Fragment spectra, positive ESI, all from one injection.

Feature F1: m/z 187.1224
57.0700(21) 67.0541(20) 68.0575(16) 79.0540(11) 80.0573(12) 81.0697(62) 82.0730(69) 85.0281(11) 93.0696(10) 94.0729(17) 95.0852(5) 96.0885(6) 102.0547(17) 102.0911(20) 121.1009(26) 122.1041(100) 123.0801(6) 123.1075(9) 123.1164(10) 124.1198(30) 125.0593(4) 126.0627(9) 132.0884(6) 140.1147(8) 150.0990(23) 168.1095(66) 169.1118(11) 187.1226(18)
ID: Best ion formula, uncertain: C12H15N2+. Another ion of the same compound would help confirm this. Much of the strong signal is not assigned to this ion. It comes off at 136 s.

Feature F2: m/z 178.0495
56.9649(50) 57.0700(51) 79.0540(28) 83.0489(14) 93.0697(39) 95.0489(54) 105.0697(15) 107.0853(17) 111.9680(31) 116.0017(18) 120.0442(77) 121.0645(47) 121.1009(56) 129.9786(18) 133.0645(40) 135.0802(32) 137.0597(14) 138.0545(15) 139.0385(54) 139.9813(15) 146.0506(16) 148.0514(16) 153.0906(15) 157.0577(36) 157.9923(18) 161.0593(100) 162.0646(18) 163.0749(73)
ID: Best ion formula, uncertain: C9H8NO3+. Much of the strong signal is not assigned to this ion. It comes off at 137 s.

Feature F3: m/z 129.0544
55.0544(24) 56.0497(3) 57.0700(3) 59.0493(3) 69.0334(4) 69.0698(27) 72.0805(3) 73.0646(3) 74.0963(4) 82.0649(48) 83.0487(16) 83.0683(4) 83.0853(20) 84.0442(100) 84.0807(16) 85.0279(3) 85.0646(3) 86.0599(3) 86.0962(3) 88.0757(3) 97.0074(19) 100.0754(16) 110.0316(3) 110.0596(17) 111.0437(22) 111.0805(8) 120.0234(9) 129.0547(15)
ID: Losses from the precursor: H2O to 111.0437, CH2O2 to 83.0487, C2H2O3 to 55.0544. Small ions: 111.0437 C6H7O2+, 84.0442 C4H6NO+, 83.0487 C5H7O+, 69.0698 C5H9+, 55.0544 C4H7+. Often a marker: 84.0442 (glutamate or glutamine fragment); isomers are possible. It comes off at 212 s.

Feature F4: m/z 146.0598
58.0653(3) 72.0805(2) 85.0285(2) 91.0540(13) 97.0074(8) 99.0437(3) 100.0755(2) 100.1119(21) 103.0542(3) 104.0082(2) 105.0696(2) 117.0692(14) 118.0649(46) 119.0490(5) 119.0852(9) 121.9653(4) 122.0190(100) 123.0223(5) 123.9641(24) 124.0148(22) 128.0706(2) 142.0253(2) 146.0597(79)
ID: Best ion formula, uncertain: C9H8NO+. A better scan would help confirm this. Much of the strong signal is not assigned to this ion. It comes off at 229 s.

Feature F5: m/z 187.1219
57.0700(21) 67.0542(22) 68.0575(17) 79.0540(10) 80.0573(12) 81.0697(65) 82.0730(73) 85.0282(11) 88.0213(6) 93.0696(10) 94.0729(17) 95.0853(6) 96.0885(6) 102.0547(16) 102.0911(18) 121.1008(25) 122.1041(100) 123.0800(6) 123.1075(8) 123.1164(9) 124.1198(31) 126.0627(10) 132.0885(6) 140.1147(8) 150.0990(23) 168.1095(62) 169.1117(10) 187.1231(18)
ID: Small ions: 123.1164 C9H15+, 95.0853 C7H11+, 93.0696 C7H9+, 81.0697 C6H9+, 79.0540 C6H7+, 67.0542 C5H7+, 57.0700 C4H9+. It comes off at 238 s.

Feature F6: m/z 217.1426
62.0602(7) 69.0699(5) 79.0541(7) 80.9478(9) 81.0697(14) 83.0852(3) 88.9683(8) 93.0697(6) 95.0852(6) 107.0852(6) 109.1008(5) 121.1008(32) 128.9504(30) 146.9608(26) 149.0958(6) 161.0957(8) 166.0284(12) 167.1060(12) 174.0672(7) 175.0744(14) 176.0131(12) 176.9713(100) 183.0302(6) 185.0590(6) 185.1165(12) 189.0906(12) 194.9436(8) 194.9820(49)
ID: The ion is C11H21O4+. A better scan would help confirm this. Much of the strong signal is not assigned to this ion. It comes off at 256 s.

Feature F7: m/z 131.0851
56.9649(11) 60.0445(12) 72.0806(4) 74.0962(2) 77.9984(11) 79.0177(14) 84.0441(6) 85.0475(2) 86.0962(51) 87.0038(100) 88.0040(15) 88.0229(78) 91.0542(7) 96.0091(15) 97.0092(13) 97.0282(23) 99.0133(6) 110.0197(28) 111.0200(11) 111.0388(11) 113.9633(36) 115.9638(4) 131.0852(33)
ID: Small ions: 91.0542 C7H7+. It comes off at 268 s.

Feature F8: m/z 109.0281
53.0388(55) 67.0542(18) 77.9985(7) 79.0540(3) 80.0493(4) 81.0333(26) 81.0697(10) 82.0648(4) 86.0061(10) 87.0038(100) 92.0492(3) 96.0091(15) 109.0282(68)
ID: The ion is C6H5O2+. It comes off at 277 s.

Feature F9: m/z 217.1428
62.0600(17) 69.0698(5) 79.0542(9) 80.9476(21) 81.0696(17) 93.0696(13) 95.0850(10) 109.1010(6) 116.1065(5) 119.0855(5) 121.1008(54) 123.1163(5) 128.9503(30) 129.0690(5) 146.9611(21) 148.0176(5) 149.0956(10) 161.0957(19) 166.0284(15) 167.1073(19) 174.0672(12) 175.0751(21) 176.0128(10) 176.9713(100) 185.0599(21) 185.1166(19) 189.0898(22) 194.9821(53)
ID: The ion is C11H21O4+. A better scan would help confirm this. It comes off at 306 s.

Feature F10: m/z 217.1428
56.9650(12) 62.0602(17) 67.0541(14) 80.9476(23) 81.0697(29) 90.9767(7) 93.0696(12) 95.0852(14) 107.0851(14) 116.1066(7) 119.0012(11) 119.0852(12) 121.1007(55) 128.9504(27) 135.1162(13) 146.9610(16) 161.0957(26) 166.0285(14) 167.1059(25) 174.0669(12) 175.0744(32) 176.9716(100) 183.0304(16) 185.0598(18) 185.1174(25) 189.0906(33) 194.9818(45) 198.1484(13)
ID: The ion is C11H21O4+. A better scan would help confirm this. It comes off at 342 s.

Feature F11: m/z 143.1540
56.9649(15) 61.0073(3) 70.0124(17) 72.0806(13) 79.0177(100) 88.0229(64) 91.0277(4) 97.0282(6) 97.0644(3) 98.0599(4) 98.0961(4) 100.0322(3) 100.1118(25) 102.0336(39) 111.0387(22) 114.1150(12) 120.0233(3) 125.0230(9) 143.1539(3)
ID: The ion is C8H19N2+. A better scan would help confirm this. Much of the strong signal is not assigned to this ion. It comes off at 372 s.

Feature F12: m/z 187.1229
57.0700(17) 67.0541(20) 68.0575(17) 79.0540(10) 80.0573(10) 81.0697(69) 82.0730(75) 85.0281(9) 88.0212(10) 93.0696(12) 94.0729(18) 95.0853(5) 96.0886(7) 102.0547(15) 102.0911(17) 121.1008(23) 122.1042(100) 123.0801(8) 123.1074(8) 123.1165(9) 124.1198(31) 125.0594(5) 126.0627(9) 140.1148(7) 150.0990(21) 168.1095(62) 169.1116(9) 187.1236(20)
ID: Small ions: 123.1165 C9H15+, 95.0853 C7H11+, 93.0696 C7H9+, 81.0697 C6H9+, 79.0540 C6H7+, 67.0541 C5H7+. It comes off at 373 s.

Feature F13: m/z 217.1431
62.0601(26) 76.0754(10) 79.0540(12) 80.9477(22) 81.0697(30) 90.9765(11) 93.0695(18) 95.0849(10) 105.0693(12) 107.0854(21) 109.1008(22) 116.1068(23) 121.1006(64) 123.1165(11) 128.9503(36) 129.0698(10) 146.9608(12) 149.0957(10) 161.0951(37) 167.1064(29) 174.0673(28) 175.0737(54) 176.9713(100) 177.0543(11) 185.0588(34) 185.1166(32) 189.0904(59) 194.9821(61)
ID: The ion is C11H21O4+. A better scan would help confirm this. It comes off at 383 s.

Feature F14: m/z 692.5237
51.9271(4) 55.0546(4) [C4H7+] 57.0700(70) [C4H9+] 67.0543(8) [C5H7+] 69.0698(9) [C5H9+] 71.0854(45) [C5H11+] 81.0698(30) [C6H9+] 83.0854(24) [C6H11+] 85.1009(33) [C6H13+] 95.0852(38) [C7H11+] 97.1009(8) [C7H13+] 109.1010(19) [C8H13+] 123.1167(9) [C9H15+] 186.9633(4) [C2H4O8P+] 239.2367(22) [C16H31O+] 258.0442(3) 282.2780(92) [C18H36NO+] 282.3072(7) 283.2827(7) 300.0357(4) 313.2722(29) [C19H37O3+] 347.3405(4) 551.5013(100) [C35H67O4+] 552.5058(30) 621.8633(5)
ID: Likely the lipid PE 32:0 (C37H74NO8P, [M+H]+). Estimated probability 0.79. It comes off at 479 s.

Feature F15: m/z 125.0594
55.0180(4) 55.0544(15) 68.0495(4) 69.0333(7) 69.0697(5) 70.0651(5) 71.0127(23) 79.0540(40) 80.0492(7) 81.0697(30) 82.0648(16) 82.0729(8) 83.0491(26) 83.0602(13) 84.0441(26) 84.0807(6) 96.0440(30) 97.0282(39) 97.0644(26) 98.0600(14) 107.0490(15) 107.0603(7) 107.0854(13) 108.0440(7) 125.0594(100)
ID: Losses from the precursor: CO to 97.0644, C2H4 to 97.0282, CO2 to 81.0697, CH2O2 to 79.0540. Small ions: 107.0490 C7H7O+, 97.0644 C6H9O+, 97.0282 C5H5O2+, 96.0440 C5H6NO+, 84.0441 C4H6NO+, 83.0602 C4H7N2+, 83.0491 C5H7O+, 81.0697 C6H9+, 80.0492 C5H6N+, 79.0540 C6H7+, 71.0127 C3H3O2+, 69.0697 C5H9+, 69.0333 C4H5O+, 68.0495 C4H6N+, 55.0544 C4H7+, 55.0180 C3H3O+. Often a marker: 84.0441 (glutamate or glutamine fragment); isomers are possible. It comes off at 526 s.

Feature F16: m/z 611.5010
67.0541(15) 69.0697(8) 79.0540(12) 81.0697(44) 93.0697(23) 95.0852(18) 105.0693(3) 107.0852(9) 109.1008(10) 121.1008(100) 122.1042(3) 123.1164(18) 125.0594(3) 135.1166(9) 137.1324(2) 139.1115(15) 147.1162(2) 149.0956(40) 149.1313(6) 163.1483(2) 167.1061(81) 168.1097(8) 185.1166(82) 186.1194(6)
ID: Ranked ion formulas (unconfirmed): C40H67O4+, score 0.80. If right, neutral C40H66O4, [M+H]+. Assuming C40H67O4+: fragments: 185.1166 C10H17O3+, 167.1061 C10H15O2+, 149.1313 C11H17+, 149.0956 C10H13O+, 139.1115 C9H15O+, 135.1166 C10H15+, 123.1164 C9H15+, 109.1008 C8H13+, 107.0852 C8H11+, 95.0852 C7H11+, 93.0697 C7H9+, 81.0697 C6H9+, 79.0540 C6H7+, 69.0697 C5H9+, 67.0541 C5H7+. It comes off at 626 s.

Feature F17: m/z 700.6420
56.0498(6) [C3H6N+] 57.0701(7) [C4H9+] 60.0445(100) [C2H6NO+] 67.0542(23) [C5H7+] 69.0699(17) [C5H9+] 71.0856(6) [C5H11+] 81.0697(29) [C6H9+] 83.0854(17) [C6H11+] 85.1009(7) [C6H13+] 86.0597(12) [C4H8NO+] 93.0698(6) [C7H9+] 95.0851(30) [C7H11+] 97.1011(18) [C7H13+] 109.1011(15) [C8H13+] 123.1163(5) [C9H15+] 135.1166(12) [C10H15+] 252.2680(20) [C17H34N+] 264.2673(51) [C18H34N+] 265.2500(21) 270.2764(6) 282.2785(100) [C18H36NO+] 283.2810(7) 300.2890(28) [C18H38NO2+] 308.2935(18) [C20H38NO+] 646.6121(6) [C42H80NO3+ (3 H2O lost)] 664.6196(15) 682.6331(43) [C42H84NO5+ (H2O lost)] 683.6332(14)
ID: Likely formula C42H85NO6 ([M+H]+, ion C42H86NO6+). Estimated probability 0.91. It comes off at 641 s.

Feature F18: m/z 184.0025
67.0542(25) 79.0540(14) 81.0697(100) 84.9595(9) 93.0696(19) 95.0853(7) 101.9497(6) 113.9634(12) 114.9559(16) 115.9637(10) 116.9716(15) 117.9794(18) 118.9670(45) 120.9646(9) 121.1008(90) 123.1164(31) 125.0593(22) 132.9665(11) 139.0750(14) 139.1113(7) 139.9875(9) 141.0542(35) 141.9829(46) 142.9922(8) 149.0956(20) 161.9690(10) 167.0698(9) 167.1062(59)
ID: No confident match or formula. It comes off at 730 s.

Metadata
Mass spectrometer: Q Exactive
Study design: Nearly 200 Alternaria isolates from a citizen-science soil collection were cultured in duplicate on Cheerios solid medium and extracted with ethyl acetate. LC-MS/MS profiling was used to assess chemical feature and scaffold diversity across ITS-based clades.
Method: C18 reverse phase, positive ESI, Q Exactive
Extract: ethyl acetate
Material: fungal culture extract
Run type: medium control
Time: 3 weeks
Dataset: Chemical and Genetic Fungal Diversity
Keywords: LCMS, ALTERNARIA
